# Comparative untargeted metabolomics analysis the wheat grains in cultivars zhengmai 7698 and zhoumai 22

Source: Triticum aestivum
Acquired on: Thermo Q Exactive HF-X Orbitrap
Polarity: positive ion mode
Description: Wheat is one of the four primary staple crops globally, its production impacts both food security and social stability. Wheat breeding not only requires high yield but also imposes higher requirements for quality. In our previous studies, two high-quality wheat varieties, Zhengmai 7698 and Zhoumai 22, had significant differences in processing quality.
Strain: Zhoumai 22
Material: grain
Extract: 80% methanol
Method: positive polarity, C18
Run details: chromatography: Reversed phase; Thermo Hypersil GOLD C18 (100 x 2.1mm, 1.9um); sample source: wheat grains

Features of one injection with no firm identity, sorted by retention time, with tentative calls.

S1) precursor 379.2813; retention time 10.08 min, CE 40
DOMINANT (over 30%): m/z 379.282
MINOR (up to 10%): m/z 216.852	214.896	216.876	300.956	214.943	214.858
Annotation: Tentative composition C21H40NaO4+. This ion alone may not settle the call.

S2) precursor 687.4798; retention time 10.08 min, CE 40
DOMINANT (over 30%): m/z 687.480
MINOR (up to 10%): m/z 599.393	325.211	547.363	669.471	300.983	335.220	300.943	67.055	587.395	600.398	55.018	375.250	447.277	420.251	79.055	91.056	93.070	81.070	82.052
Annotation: Precursor loses H2O to 669.471. Small ions: 93.070 C7H9+, 81.070 C6H9+, 79.055 C6H7+, 67.055 C5H7+, 55.018 C3H3O+.

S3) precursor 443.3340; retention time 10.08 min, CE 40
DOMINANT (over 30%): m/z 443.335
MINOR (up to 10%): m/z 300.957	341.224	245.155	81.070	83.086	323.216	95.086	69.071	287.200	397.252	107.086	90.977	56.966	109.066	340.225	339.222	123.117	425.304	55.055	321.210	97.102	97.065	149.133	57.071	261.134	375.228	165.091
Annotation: Small ions: 149.133 C11H17+, 123.117 C9H15+, 109.066 C7H9O+, 107.086 C8H11+, 97.102 C7H13+, 97.065 C6H9O+, 95.086 C7H11+, 83.086 C6H11+, 81.070 C6H9+, 69.071 C5H9+, 57.071 C4H9+, 55.055 C4H7+.

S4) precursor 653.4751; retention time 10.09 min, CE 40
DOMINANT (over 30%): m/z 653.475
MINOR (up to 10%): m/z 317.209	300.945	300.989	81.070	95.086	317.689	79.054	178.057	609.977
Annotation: Tentative composition C39H66NaO6+. This ion alone may not settle the call. (p = 0.74).
Annotated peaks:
79.054 C6H7+
81.070 C6H9+
95.086 C7H11+
317.209 C18H30NaO3+
653.475 precursor

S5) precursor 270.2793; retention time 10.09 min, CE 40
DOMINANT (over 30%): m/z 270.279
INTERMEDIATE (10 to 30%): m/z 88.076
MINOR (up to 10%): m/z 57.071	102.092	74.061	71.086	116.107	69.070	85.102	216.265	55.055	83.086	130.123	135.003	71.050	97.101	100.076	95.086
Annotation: Tentatively Heptadecanamide, CCCCCCCCCCCCCCCCC(N)=O or a related isomer (C17H35NO, [M+H]+). (p = 0.59).
Structure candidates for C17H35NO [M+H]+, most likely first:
Heptadecanamide, CCCCCCCCCCCCCCCCC(N)=O: 0.59
not listed: 0.41
Annotated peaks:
55.055 C4H7+
57.071 C4H9+
69.070 C5H9+
71.050 C4H7O+ (C13H29N lost)
71.086 C5H11+ (C12H25NO lost)
74.061 C3H8NO+ (C14H28 lost)
83.086 C6H11+ (C11H25NO lost)
85.102 C6H13+ (C11H23NO lost)
88.076 C4H10NO+ (C13H26 lost)
95.086 C7H11+ (C10H25NO lost)
97.101 C7H13+ (C10H23NO lost)
100.076 C5H10NO+ (C12H26 lost)
102.092 C5H12NO+ (C12H24 lost)
116.107 C6H14NO+ (C11H22 lost)
130.123 C7H16NO+ (C10H20 lost)
270.279 precursor

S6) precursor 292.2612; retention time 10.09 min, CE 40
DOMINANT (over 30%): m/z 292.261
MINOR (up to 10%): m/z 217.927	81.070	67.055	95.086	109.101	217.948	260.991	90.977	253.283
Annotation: The ion is C17H35NNaO+. This ion alone may not settle the call.

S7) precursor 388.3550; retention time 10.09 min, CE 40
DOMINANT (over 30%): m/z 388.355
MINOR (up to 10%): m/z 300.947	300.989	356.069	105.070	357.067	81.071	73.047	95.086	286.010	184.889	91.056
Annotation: Small ions: 105.070 C8H9+, 95.086 C7H11+, 81.071 C6H9+.

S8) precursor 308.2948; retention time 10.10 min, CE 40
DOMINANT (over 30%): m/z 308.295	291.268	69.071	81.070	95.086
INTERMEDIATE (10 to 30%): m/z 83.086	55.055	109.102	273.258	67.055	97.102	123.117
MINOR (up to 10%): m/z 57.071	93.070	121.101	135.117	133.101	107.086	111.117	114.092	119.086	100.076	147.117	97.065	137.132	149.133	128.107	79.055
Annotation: Likely formula C20H37NO ([M+H]+, ion C20H38NO+). (p = 0.86).
Annotated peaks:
55.055 C4H7+
57.071 C4H9+
67.055 C5H7+
69.071 C5H9+
79.055 C6H7+
81.070 C6H9+
83.086 C6H11+
93.070 C7H9+
95.086 C7H11+
97.065 C6H9O+
97.102 C7H13+
100.076 C5H10NO+
107.086 C8H11+
109.102 C8H13+ (C12H25NO lost)
111.117 C8H15+ (C12H23NO lost)
114.092 C6H12NO+ (C14H26 lost)
119.086 C9H11+ (C11H27NO lost)
121.101 C9H13+ (C11H25NO lost)
123.117 C9H15+ (C11H23NO lost)
128.107 C7H14NO+ (C13H24 lost)
133.101 C10H13+ (C10H25NO lost)
135.117 C10H15+ (C10H23NO lost)
137.132 C10H17+ (C10H21NO lost)
147.117 C11H15+ (C9H23NO lost)
149.133 C11H17+ (C9H21NO lost)
273.258 C20H33+ (H2O + NH3 lost)
291.268 C20H35O+ (NH3 lost)
308.295 precursor

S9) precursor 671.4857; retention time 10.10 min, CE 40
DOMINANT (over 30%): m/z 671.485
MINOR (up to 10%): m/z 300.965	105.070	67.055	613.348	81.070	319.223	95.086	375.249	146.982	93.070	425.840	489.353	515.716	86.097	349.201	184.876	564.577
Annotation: Small ions: 105.070 C8H9+, 95.086 C7H11+, 93.070 C7H9+, 86.097 C5H12N+, 81.070 C6H9+, 67.055 C5H7+. Possible markers: 86.097 (leucine or isoleucine immonium).

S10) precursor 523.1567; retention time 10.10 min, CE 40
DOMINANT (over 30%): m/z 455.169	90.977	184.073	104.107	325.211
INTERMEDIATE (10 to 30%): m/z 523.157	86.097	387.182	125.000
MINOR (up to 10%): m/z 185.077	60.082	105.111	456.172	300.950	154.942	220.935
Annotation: Small ions: 104.107 C5H14NO+, 86.097 C5H12N+, 60.082 C3H10N+. Possible markers: 104.107 (choline).

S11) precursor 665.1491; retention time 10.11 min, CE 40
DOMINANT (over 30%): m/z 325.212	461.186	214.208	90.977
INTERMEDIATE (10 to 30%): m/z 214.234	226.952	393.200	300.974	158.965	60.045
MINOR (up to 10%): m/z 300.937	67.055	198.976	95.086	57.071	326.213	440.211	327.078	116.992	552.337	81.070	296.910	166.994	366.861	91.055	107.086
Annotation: Small ions: 95.086 C7H11+, 81.070 C6H9+, 67.055 C5H7+, 60.045 C2H6NO+, 57.071 C4H9+.

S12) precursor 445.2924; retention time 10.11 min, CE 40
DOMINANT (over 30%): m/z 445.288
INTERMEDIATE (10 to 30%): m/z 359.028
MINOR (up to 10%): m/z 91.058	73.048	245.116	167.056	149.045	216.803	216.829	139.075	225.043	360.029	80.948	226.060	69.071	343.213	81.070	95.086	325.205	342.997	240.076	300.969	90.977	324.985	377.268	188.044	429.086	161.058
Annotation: Reads as siloxane background ion. (p = 0.95)

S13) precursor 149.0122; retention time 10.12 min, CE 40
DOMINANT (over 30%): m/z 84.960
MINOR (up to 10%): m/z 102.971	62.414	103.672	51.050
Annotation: Likely calcium adduct ion: CaC3H9O4+. A better scan would help confirm this. (p = 0.94)

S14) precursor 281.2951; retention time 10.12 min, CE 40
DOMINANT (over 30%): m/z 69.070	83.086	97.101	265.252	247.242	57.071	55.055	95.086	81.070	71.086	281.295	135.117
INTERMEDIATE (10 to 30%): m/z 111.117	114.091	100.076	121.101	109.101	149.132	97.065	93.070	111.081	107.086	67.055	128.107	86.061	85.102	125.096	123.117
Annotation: Small ions: 123.117 C9H15+, 111.117 C8H15+, 109.101 C8H13+, 97.101 C7H13+, 95.086 C7H11+, 85.102 C6H13+, 83.086 C6H11+, 81.070 C6H9+, 71.086 C5H11+, 69.070 C5H9+, 67.055 C5H7+, 57.071 C4H9+, 55.055 C4H7+. The spectrum may be mixed.

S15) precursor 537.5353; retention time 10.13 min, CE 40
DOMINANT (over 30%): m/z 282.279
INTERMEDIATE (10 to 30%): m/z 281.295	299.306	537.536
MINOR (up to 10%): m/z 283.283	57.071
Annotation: Tentatively N-[2-(hexadecanoylamino)ethyl]hexadecanamide, CCCCCCCCCCCCCCCC(=O)NCCNC(=O)CCCCCCCCCCCCCCC or a related isomer (C34H68N2O2, [M+H]+). Likely class: Fatty Acyls. (p = 0.68).
Structure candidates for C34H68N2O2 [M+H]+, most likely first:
N-[2-(hexadecanoylamino)ethyl]hexadecanamide, CCCCCCCCCCCCCCCC(=O)NCCNC(=O)CCCCCCCCCCCCCCC: 0.68
not listed: 0.32
Annotated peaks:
281.295 C18H37N2+
282.279 C18H36NO+
299.306 C18H39N2O+
537.536 precursor

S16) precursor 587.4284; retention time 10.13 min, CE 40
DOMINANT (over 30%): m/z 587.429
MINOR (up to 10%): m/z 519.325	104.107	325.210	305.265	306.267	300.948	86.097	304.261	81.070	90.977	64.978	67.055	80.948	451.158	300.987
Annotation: Small ions: 104.107 C5H14NO+, 86.097 C5H12N+, 81.070 C6H9+, 67.055 C5H7+. Possible markers: 104.107 (choline), 86.097 (leucine or isoleucine immonium). The spectrum may be mixed.

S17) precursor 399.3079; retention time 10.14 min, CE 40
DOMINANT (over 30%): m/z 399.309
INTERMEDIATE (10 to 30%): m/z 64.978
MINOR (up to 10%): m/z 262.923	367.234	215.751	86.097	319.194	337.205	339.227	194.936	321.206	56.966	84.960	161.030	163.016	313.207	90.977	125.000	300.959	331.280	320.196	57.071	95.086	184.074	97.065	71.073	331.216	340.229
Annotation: Small ions: 97.065 C6H9O+, 95.086 C7H11+, 86.097 C5H12N+, 57.071 C4H9+.

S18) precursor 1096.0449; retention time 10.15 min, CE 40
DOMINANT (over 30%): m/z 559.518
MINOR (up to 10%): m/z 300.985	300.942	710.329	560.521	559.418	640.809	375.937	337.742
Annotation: The ion is C68H136N4NaO4+. This ion alone may not settle the call. Much of the strong signal is not assigned to this ion.

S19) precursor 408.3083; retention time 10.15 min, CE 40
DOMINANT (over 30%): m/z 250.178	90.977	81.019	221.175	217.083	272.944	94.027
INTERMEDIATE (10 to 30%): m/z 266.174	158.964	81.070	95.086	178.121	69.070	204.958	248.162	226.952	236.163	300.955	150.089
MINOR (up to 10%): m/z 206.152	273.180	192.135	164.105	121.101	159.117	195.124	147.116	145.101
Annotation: Small ions: 159.117 C12H15+, 145.101 C11H13+, 121.101 C9H13+, 95.086 C7H11+, 81.070 C6H9+, 69.070 C5H9+.
